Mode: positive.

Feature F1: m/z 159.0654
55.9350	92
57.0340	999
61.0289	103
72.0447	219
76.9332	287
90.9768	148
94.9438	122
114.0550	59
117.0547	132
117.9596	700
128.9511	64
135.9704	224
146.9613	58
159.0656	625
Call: Ion formula probably C7H11O4+. RT 7.7 min.

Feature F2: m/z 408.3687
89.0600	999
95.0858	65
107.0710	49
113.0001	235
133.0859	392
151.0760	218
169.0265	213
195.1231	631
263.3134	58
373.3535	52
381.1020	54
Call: Ion formula probably C22H50NO5+. Likely class: Organooxygen compounds. RT 7.7 min.
Structure candidates for C22H46O5 [M+NH4]+, most likely first: 2-[2-[2-(2-tetradecoxyethoxy)ethoxy]ethoxy]ethanol, CCCCCCCCCCCCCCOCCOCCOCCOCCO: 0.28; CCCCCCCCCCCCC(C)OCCOCCOCCOCCO (in silico): 0.03; none of these: 0.69
Fragment ions: 95.0858 C7H11+; 107.0710 C4H11O3+; 195.1231 C8H19O5+

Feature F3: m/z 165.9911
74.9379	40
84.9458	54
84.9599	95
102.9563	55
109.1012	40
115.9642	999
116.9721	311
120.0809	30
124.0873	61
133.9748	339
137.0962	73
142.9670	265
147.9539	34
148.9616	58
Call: Likely inorganic or metal-containing ion. RT 7.7 min.

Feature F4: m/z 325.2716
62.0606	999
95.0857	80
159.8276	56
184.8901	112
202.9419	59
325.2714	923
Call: Fragments with one fitting formula: 95.0857 C7H11+, 62.0606 C2H8NO+. RT 7.7 min.

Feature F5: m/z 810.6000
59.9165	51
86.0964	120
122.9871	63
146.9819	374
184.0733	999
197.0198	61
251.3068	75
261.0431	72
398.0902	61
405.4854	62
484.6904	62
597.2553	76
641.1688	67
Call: Probably PC 38:4, C46H84NO8P, as [M+H]+. This scan alone may not settle the call. RT 7.7 min.
Fragment ions: 86.0964 C5H12N+; 184.0733 C5H15NO4P+

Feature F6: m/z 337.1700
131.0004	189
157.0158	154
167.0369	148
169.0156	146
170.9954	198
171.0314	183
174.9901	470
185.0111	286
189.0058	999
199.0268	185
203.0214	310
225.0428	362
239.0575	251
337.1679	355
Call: Likely nickel adduct ion: NiC15H35O2S+. RT 7.8 min.

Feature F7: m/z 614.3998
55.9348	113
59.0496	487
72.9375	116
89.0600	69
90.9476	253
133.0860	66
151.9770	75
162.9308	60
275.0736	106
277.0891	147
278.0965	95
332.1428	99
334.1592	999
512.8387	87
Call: Fragments with one fitting formula: 133.0860 C6H13O3+, 89.0600 C4H9O2+, 59.0496 C3H7O+. RT 7.8 min.

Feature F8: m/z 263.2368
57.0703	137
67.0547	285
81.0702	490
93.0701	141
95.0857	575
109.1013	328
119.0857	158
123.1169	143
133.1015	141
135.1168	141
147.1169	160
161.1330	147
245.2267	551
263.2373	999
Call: Composition C18H31O+; not identified further. Likely class: Fatty Acyls. RT 7.8 min.
Fragment ions: 57.0703 C4H9+; 67.0547 C5H7+ (loss of C13H24O); 81.0702 C6H9+ (loss of C12H22O); 93.0701 C7H9+ (loss of C11H22O); 95.0857 C7H11+ (loss of C11H20O); 109.1013 C8H13+ (loss of C10H18O); 119.0857 C9H11+ (loss of C9H20O); 123.1169 C9H15+ (loss of C9H16O); 133.1015 C10H13+ (loss of C8H18O); 135.1168 C10H15+ (loss of C8H16O); 147.1169 C11H15+ (loss of C7H16O); 161.1330 C12H17+ (loss of C6H14O); 245.2267 C18H29+ (loss of H2O); 263.2373 precursor

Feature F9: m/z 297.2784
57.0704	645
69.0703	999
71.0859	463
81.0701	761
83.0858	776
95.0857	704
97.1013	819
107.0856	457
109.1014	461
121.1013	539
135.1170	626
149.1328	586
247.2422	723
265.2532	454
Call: A weak lead: FA 18:1 methyl ester, C19H36O2, [M+H]+. RT 7.8 min.
Fragment ions: 57.0704 C4H9+; 69.0703 C5H9+; 71.0859 C5H11+; 81.0701 C6H9+; 83.0858 C6H11+; 95.0857 C7H11+; 97.1013 C7H13+; 107.0856 C8H11+ (loss of C11H26O2); 109.1014 C8H13+ (loss of C11H24O2); 121.1013 C9H13+ (loss of C10H24O2); 135.1170 C10H15+ (loss of C9H22O2); 149.1328 C11H17+ (loss of C8H20O2); 247.2422 C18H31+ (loss of CH6O2); 265.2532 C18H33O+ (loss of CH4O)

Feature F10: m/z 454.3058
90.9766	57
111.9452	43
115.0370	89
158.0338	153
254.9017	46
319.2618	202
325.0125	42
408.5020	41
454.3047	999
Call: Formula candidates: C23H46NNaO4P+ 0.12. RT 7.8 min.

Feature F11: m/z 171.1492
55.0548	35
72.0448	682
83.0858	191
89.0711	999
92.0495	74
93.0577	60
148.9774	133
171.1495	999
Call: [M+H]+ of C9H18N2O; best candidate, uncertain: 3-Cyclohexyl-1,1-dimethylurea, CN(C)C(=O)NC1CCCCC1. RT 7.9 min.
Structure candidates for C9H18N2O [M+H]+, most likely first: 3-Cyclohexyl-1,1-dimethylurea, CN(C)C(=O)NC1CCCCC1: 0.58; none of these: 0.42
Fragment ions: 72.0448 C3H6NO+ (loss of C6H13N); 83.0858 C6H11+ (loss of C3H8N2O); 89.0711 C3H9N2O+ (loss of C6H10); 92.0495 C6H6N+ (loss of C3H13NO); 171.1495 precursor

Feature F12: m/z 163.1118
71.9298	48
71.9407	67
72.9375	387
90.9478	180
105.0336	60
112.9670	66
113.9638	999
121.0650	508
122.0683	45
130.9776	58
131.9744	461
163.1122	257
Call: Ion formula probably C11H15O+. Much of the strong signal is not assigned to this ion. RT 8.0 min.

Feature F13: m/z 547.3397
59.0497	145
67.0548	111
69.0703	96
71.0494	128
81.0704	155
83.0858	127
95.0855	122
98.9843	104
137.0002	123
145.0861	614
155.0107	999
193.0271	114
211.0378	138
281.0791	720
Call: Ion C28H52O8P+, likely [M+H]+ of C28H51O8P; structure open. Likely class: Glycerophospholipids. RT 8.0 min.
Fragment ions: 59.0497 C3H7O+; 67.0548 C5H7+; 69.0703 C5H9+; 71.0494 C4H7O+; 81.0704 C6H9+; 83.0858 C6H11+; 95.0855 C7H11+; 98.9843 H4O4P+; 137.0002 C3H6O4P+; 145.0861 C7H13O3+; 155.0107 C3H8O5P+; 193.0271 C6H10O5P+; 211.0378 C6H12O6P+; 281.0791 C10H18O7P+

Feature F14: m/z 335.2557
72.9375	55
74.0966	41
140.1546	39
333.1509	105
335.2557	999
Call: Composition C19H36NaO3+; not identified further. Another ion of the same compound would help confirm this. RT 8.0 min.

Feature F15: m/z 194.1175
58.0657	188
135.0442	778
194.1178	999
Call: [M]+ of C11H16NO2; best candidate, uncertain: (4-carboxyphenyl)methyl-trimethylazanium, C[N+](C)(C)Cc1ccc(C(=O)O)cc1. RT 8.1 min.
Structure candidates for C11H16NO2 [M]+, most likely first: (4-carboxyphenyl)methyl-trimethylazanium, C[N+](C)(C)Cc1ccc(C(=O)O)cc1: 0.58; (3-carboxyphenyl)methyl-trimethylazanium, C[N+](C)(C)Cc1cccc(C(=O)O)c1: 0.06; none of these: 0.36
Fragment ions: 58.0657 C3H8N+ (loss of C8H8O2); 135.0442 C8H7O2+ (loss of C3H9N); 194.1178 precursor

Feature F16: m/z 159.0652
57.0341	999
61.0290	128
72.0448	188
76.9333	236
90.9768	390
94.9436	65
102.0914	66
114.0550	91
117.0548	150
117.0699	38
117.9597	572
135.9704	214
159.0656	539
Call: Ion formula probably C7H11O4+. RT 8.2 min.

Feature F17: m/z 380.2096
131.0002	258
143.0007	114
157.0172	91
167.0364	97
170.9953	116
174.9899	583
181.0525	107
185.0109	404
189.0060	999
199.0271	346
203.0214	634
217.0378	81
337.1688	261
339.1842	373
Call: Likely metal adduct ion. RT 8.2 min.

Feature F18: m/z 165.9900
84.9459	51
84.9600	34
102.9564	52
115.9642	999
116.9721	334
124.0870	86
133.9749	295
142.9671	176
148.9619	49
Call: Likely inorganic or metal-containing ion. RT 8.2 min.

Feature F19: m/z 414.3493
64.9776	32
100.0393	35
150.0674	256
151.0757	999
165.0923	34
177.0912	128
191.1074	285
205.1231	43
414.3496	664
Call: Formula candidates: C24H49NO2P+ 0.16. RT 8.3 min.

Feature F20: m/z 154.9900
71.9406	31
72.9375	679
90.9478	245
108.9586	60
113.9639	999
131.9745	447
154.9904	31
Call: Likely inorganic or metal-containing ion. RT 8.4 min.

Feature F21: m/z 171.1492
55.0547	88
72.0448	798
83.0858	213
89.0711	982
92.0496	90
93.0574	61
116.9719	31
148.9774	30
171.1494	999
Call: [M+H]+ of C9H18N2O; best candidate, uncertain: 3-Cyclohexyl-1,1-dimethylurea, CN(C)C(=O)NC1CCCCC1. RT 8.4 min.
Structure candidates for C9H18N2O [M+H]+, most likely first: 3-Cyclohexyl-1,1-dimethylurea, CN(C)C(=O)NC1CCCCC1: 0.58; none of these: 0.42
Fragment ions: 55.0547 C4H7+ (loss of C5H12N2O); 72.0448 C3H6NO+ (loss of C6H13N); 83.0858 C6H11+ (loss of C3H8N2O); 89.0711 C3H9N2O+ (loss of C6H10); 92.0496 C6H6N+ (loss of C3H13NO); 171.1494 precursor

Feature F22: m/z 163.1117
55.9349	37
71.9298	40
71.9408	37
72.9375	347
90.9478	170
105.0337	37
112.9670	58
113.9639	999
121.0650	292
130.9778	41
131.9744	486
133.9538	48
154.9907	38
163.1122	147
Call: Likely inorganic or metal-containing ion. RT 8.5 min.

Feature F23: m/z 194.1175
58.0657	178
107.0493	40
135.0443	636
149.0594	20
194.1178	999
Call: [M]+ of C11H16NO2; best candidate, uncertain: (4-carboxyphenyl)methyl-trimethylazanium, C[N+](C)(C)Cc1ccc(C(=O)O)cc1. RT 8.6 min.
Structure candidates for C11H16NO2 [M]+, most likely first: (4-carboxyphenyl)methyl-trimethylazanium, C[N+](C)(C)Cc1ccc(C(=O)O)cc1: 0.58; (3-carboxyphenyl)methyl-trimethylazanium, C[N+](C)(C)Cc1cccc(C(=O)O)c1: 0.06; none of these: 0.36
Fragment ions: 58.0657 C3H8N+ (loss of C8H8O2); 107.0493 C7H7O+ (loss of C4H9NO); 135.0443 C8H7O2+ (loss of C3H9N); 194.1178 precursor

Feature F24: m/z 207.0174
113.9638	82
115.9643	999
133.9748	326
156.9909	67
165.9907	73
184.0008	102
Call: Likely inorganic or metal-containing ion. This scan alone may not settle the call. RT 8.6 min.

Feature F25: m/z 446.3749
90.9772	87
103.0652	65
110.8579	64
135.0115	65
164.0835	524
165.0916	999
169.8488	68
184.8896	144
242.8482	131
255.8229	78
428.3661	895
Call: Losses from the precursor: H2O to 428.3661. Formula candidates: C27H48N3O2+ 0.91. The first would be C27H47N3O2 as [M+H]+. If C27H48N3O2+: fragment formulas: 428.3661 C27H46N3O+, 165.0916 C10H13O2+. RT 8.6 min.

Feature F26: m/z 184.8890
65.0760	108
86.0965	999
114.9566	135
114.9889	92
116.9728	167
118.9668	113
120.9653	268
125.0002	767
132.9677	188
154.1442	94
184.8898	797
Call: Likely inorganic or metal-containing ion. This scan alone may not settle the call. RT 8.6 min.

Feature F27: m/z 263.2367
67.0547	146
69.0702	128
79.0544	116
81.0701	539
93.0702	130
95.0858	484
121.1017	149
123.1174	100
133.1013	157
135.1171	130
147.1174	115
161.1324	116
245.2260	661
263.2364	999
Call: Composition C18H31O+; not identified further. Likely class: Fatty Acyls. RT 8.7 min.
Fragment ions: 67.0547 C5H7+ (loss of C13H24O); 69.0702 C5H9+ (loss of C13H22O); 79.0544 C6H7+ (loss of C12H24O); 81.0701 C6H9+ (loss of C12H22O); 93.0702 C7H9+ (loss of C11H22O); 95.0858 C7H11+ (loss of C11H20O); 121.1017 C9H13+ (loss of C9H18O); 123.1174 C9H15+ (loss of C9H16O); 133.1013 C10H13+ (loss of C8H18O); 135.1171 C10H15+ (loss of C8H16O); 147.1174 C11H15+ (loss of C7H16O); 161.1324 C12H17+ (loss of C6H14O); 245.2260 C18H29+ (loss of H2O); 263.2364 precursor

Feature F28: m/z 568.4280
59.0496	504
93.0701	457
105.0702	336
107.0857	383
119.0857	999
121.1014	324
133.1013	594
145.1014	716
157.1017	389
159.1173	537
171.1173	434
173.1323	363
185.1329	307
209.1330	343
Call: Fragments with one fitting formula: 173.1323 C13H17+, 171.1173 C13H15+, 159.1173 C12H15+, 157.1017 C12H13+, 145.1014 C11H13+, 133.1013 C10H13+, 121.1014 C9H13+, 119.0857 C9H11+, 107.0857 C8H11+, 105.0702 C8H9+, 93.0701 C7H9+, 59.0496 C3H7O+. Formula candidates: C36H59NO2P+ 0.16. RT 8.8 min.

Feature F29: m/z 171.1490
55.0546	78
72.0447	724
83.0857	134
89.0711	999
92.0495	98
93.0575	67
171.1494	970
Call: [M+H]+ of C9H18N2O; best candidate, uncertain: 3-Cyclohexyl-1,1-dimethylurea, CN(C)C(=O)NC1CCCCC1. RT 9.0 min.
Structure candidates for C9H18N2O [M+H]+, most likely first: 3-Cyclohexyl-1,1-dimethylurea, CN(C)C(=O)NC1CCCCC1: 0.58; none of these: 0.42
Fragment ions: 55.0546 C4H7+ (loss of C5H12N2O); 72.0447 C3H6NO+ (loss of C6H13N); 83.0857 C6H11+ (loss of C3H8N2O); 89.0711 C3H9N2O+ (loss of C6H10); 92.0495 C6H6N+ (loss of C3H13NO); 171.1494 precursor

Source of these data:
Organism or sample type: Mus musculus
Instrument: Q Exactive
This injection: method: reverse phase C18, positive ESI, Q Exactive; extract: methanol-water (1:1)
Title: ABX 3D Mouse Plates 1-16
MassIVE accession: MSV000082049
